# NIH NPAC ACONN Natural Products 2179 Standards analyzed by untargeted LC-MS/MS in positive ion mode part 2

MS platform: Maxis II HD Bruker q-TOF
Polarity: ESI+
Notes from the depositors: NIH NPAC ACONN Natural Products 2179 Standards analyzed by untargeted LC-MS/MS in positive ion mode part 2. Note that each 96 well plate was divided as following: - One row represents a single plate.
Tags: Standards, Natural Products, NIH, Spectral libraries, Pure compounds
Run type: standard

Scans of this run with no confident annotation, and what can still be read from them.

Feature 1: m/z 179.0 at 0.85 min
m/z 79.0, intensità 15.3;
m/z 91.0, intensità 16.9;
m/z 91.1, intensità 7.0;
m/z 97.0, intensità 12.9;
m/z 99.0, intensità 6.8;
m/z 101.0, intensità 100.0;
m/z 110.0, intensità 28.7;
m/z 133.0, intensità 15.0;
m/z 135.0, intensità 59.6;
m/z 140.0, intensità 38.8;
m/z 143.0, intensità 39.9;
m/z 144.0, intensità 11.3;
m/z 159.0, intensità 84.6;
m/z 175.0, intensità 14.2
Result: Likely inorganic or metal-containing ion. This scan alone may not settle the call.

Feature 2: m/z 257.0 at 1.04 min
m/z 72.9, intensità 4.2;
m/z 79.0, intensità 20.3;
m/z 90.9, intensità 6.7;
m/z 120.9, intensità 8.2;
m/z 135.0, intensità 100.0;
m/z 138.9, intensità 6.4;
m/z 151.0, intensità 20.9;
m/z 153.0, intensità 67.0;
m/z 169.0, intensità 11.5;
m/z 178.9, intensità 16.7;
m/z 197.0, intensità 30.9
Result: Likely inorganic or metal-containing ion.

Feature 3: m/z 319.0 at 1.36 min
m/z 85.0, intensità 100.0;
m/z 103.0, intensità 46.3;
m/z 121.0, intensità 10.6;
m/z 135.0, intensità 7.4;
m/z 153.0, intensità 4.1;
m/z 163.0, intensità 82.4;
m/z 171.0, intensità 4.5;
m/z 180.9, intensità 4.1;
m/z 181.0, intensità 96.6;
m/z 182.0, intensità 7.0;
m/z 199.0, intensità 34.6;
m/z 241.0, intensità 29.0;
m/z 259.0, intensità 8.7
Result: Likely inorganic or metal-containing ion.

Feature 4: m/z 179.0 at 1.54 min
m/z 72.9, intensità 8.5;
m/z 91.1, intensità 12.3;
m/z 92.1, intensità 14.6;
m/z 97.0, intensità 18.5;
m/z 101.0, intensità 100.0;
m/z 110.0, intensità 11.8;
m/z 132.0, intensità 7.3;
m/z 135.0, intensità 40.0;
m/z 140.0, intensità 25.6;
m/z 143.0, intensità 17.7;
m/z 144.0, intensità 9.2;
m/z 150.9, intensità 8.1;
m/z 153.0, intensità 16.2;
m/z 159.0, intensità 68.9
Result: Ion formula probably C4H12NaO2S2+. This scan alone may not settle the call.

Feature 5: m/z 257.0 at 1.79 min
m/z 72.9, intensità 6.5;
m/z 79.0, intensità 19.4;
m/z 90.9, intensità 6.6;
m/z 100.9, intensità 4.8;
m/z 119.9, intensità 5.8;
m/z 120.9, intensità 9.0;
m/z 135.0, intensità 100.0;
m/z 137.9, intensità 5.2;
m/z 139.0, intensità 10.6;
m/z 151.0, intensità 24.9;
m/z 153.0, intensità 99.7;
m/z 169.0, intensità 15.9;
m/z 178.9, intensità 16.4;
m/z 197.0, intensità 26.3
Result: Likely inorganic or metal-containing ion.

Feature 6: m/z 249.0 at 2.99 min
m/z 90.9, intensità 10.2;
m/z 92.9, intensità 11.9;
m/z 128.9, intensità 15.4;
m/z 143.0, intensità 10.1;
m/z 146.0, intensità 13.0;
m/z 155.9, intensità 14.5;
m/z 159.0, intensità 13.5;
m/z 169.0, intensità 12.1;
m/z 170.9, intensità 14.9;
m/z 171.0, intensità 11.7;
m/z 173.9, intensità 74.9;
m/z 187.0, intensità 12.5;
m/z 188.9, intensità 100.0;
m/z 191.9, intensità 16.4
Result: Likely inorganic or metal-containing ion. This scan alone may not settle the call.

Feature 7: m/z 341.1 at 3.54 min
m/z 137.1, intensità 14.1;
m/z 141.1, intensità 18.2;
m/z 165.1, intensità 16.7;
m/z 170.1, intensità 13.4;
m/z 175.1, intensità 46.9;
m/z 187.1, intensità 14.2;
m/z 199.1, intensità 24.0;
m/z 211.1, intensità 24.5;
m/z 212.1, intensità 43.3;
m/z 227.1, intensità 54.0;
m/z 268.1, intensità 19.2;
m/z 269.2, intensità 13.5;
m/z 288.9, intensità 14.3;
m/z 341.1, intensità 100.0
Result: [M+H-H2O]+ of C20H22O6, probably CC(C)=CCc1ccc(Oc2c(O)cc(C)cc2CO)c(C(=O)O)c1O. This scan alone may not settle the call.
Candidates for C20H22O6 [M+H-H2O]+, with the chance of each: CC(C)=CCc1ccc(Oc2c(O)cc(C)cc2CO)c(C(=O)O)c1O (72%) | CC(C)=CCc1ccc(Oc2cc(C)cc(CO)c2O)c(C(=O)O)c1O (4%) | something else (24%)

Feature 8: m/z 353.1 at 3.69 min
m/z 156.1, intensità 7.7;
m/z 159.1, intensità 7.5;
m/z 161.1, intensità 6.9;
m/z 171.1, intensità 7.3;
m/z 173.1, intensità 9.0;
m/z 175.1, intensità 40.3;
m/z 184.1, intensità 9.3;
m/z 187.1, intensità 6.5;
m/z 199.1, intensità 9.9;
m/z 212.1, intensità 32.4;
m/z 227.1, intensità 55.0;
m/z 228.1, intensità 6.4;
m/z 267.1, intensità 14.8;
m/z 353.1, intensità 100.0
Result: Ion formula probably C21H21O5+. This scan alone may not settle the call.
Candidates for C21H20O5 [M+H]+, with the chance of each: Glyurallin A, COc1c(CC=C(C)C)c(O)cc2c1-c1oc3cc(O)ccc3c1CO2 (5%) | Gancaonin G, COc1cc2occ(-c3ccc(O)cc3)c(=O)c2c(O)c1CC=C(C)C (5%) | COc1cc(O)c2c(=O)c(-c3ccc(O)cc3)coc2c1CC=C(C)C (3%) | something else (87%)

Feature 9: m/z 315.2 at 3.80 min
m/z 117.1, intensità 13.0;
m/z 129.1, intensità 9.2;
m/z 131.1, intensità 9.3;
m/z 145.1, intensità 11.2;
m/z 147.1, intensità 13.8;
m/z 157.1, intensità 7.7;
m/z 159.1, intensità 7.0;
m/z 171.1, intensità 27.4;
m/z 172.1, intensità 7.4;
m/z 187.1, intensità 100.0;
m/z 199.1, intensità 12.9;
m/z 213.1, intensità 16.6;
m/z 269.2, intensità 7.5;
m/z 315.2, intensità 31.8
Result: Tentatively CC(C)c1ccc2c(c1)C(=O)CC1C(C)(C(=O)O)CCCC21C (C20H26O3, [M+H]+). Likely class: Prenol lipids.
Candidates for C20H26O3 [M+H]+, with the chance of each: CC(C)c1ccc2c(c1)C(=O)CC1C(C)(C(=O)O)CCCC21C (65%) | CC(C)c1ccc2c(c1)C(=O)CC1C(C)(C)CCCC21C(=O)O (6%) | CC(C)c1ccc2c(c1)C(=O)CC1C(C)(OC=O)CCCC21C (5%) | CC(C)c1ccc2c(c1)CC(=O)C1C(C)(C(=O)O)CCCC21C (4%) | CC(C)c1ccc2c(c1)C(=O)CC1(C)C(C(=O)O)CCCC21C (4%) | something else (16%)

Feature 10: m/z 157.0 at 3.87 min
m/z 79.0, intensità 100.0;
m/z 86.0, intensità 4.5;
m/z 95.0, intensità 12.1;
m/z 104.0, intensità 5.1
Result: Ion formula probably C4H13O2S2+. This scan alone may not settle the call.

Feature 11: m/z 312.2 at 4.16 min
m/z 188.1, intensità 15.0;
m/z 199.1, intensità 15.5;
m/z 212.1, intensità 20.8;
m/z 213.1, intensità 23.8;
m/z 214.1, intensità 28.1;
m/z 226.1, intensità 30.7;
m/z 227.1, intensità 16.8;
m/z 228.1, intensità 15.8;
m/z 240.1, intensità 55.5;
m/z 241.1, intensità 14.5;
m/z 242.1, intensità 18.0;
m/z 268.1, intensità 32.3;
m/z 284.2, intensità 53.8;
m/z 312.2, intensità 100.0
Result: Ion formula probably C19H22NO3+.

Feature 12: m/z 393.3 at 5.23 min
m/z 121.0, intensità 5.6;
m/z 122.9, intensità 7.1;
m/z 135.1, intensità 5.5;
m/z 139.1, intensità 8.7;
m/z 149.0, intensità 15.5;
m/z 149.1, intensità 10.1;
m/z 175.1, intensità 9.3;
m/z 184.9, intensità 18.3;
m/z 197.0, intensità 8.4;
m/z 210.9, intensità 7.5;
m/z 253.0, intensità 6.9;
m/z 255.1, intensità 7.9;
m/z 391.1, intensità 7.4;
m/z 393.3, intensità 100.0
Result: Ion formula probably C22H42NaO4+. This scan alone may not settle the call.

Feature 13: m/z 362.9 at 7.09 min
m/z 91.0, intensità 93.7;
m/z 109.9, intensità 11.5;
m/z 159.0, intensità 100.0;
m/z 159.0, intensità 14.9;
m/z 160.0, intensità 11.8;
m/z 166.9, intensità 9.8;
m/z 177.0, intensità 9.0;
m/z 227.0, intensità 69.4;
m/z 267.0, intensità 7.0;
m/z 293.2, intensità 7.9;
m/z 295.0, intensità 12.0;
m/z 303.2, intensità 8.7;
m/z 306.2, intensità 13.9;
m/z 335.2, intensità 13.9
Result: Likely inorganic or metal-containing ion.

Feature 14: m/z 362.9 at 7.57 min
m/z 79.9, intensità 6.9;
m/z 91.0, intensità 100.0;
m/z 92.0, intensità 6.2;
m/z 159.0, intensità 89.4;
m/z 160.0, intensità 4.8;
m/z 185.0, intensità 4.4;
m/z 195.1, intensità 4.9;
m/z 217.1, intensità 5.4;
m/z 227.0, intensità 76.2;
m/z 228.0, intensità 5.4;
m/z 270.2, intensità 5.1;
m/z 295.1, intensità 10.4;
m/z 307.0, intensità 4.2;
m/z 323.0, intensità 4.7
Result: Probably not a sample metabolite as such: salt cluster ion, C2H9O10SNa6+.

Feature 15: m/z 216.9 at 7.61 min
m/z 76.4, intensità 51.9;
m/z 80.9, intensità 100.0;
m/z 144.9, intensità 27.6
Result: Probably not a sample metabolite as such: salt cluster ion, C2O2ClF3Na3+. This scan alone may not settle the call.

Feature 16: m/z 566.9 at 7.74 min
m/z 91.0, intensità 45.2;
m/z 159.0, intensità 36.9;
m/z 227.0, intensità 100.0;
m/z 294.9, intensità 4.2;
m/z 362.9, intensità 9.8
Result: Likely inorganic or metal-containing ion.

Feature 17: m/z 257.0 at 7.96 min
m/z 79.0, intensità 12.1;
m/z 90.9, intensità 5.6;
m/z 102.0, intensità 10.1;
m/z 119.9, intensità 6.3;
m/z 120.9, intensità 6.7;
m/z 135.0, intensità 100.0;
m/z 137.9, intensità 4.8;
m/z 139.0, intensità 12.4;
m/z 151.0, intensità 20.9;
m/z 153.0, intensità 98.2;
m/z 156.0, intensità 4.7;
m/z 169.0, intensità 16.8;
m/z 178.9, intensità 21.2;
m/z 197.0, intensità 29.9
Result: Likely inorganic or metal-containing ion.

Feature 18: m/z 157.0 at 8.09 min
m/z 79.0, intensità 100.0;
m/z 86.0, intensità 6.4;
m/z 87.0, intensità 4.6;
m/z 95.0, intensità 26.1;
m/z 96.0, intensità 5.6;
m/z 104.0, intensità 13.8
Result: Ion formula probably C4H13O2S2+. This scan alone may not settle the call.
